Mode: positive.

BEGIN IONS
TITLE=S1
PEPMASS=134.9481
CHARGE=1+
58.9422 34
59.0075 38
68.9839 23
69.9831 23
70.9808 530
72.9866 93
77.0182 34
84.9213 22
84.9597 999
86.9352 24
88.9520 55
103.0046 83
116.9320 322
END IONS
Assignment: Reads as inorganic or metal-containing ion. It comes off at 6.5 min.

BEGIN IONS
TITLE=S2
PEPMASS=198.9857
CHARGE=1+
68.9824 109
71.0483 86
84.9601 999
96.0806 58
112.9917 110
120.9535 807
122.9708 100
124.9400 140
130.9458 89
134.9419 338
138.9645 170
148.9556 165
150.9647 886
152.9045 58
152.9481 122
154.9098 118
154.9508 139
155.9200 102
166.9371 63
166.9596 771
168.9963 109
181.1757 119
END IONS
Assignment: Reads as inorganic or metal-containing ion. It comes off at 6.5 min.

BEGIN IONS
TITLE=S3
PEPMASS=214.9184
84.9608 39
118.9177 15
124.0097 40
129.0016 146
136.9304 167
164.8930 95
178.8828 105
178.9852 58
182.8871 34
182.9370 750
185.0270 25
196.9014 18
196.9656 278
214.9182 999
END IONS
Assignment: Reads as inorganic or metal-containing ion. A better scan would help confirm this. It comes off at 6.5 min.

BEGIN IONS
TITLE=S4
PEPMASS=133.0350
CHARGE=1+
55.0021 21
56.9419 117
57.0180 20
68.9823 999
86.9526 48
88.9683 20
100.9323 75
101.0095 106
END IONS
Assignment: Likely magnesium adduct ion: MgC3H9O4+. It comes off at 6.6 min.

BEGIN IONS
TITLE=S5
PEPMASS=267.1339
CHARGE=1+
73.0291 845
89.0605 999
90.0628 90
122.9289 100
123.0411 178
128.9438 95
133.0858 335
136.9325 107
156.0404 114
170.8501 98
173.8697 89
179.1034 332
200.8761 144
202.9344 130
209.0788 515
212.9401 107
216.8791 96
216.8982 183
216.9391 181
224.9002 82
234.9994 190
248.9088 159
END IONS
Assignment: Best ion formula, uncertain: C13H19N2O4+. The call may need more than this one scan. It comes off at 6.6 min.
Peaks: m/z 73.0291 C3H5O2+ | m/z 89.0605 C4H9O2+ | m/z 123.0411 C2H7N2O4+ | m/z 133.0858 C6H13O3+ | m/z 179.1034 C6H15N2O4+

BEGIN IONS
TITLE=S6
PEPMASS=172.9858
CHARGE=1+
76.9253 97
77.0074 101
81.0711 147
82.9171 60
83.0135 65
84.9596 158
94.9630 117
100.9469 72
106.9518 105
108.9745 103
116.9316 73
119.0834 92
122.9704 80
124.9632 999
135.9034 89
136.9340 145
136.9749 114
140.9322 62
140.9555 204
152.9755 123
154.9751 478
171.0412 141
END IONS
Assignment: Reads as inorganic or metal-containing ion. It comes off at 6.6 min.

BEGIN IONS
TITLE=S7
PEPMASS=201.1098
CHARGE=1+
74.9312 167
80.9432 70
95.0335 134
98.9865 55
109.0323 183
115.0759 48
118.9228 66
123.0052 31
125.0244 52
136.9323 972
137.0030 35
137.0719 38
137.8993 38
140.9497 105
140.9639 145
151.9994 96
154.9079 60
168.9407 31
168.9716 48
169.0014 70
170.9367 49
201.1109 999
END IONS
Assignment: Reads as inorganic or metal-containing ion. A better scan would help confirm this. It comes off at 6.6 min.

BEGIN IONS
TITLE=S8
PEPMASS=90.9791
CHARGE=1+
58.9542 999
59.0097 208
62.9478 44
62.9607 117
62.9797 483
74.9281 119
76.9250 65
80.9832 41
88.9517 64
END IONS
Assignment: Reads as inorganic or metal-containing ion. It comes off at 6.6 min.

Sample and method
Source: Mus musculus
Mass spectrometer: 6545 Q-TOF LC/MS
Health: healthy
Extract: chloroform-methanol-water (1:3:1)
Material: bronchoalveolar lavage fluid
Latitude and longitude as deposited: 40.00 N, 83.02 W
Treatment: untreated
Dataset: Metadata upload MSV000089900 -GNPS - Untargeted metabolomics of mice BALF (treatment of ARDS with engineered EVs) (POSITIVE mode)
